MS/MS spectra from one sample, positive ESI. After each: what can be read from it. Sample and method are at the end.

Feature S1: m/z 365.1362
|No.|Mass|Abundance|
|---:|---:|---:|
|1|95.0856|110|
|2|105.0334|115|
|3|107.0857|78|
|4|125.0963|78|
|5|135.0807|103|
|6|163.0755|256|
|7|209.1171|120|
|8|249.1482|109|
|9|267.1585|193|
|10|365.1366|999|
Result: Tentative composition C20H22NaO5+. The call may need more than this one scan. Confidence 0.67. RT 238 s.
Fragment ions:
365.1366: C20H22NaO5+ precursor
209.1171: C12H17O3+ loss of C8H5NaO2
163.0755: C10H11O2+
135.0807: C9H11O+
125.0963: C8H13O+
107.0857: C8H11+
105.0334: C7H5O+
95.0856: C7H11+

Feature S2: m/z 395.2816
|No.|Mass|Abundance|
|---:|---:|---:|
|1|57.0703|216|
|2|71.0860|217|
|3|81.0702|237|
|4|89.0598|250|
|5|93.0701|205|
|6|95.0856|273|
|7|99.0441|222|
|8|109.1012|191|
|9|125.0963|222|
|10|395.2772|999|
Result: Tentative composition C23H39O5+. A better scan would help confirm this. Confidence 0.86. RT 238 s.
Fragment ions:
395.2772: C23H39O5+ precursor
125.0963: C8H13O+
109.1012: C8H13+
99.0441: C5H7O2+
95.0856: C7H11+
93.0701: C7H9+
81.0702: C6H9+
71.0860: C5H11+
57.0703: C4H9+

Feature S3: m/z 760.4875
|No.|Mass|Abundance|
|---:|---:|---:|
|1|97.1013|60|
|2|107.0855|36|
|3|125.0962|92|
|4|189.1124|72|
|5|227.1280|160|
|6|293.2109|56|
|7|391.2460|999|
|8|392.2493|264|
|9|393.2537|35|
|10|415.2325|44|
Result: C39H70NO13+; most likely C39H66O13 as [M+NH4]+. No structure assigned. A better scan would help confirm this. Confidence 0.77. RT 239 s.
Fragment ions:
415.2325: C21H35O8+
391.2460: C23H35O5+
293.2109: C18H29O3+
227.1280: C12H19O4+
189.1124: C9H17O4+
125.0962: C8H13O+
97.1013: C7H13+

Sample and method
Species: Homo sapiens
Mass spectrometer: Q Exactive
Method: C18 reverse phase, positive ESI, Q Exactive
Extract: ethanol-water (9:1)
Material: oral cavity swab
Time: day 2
MassIVE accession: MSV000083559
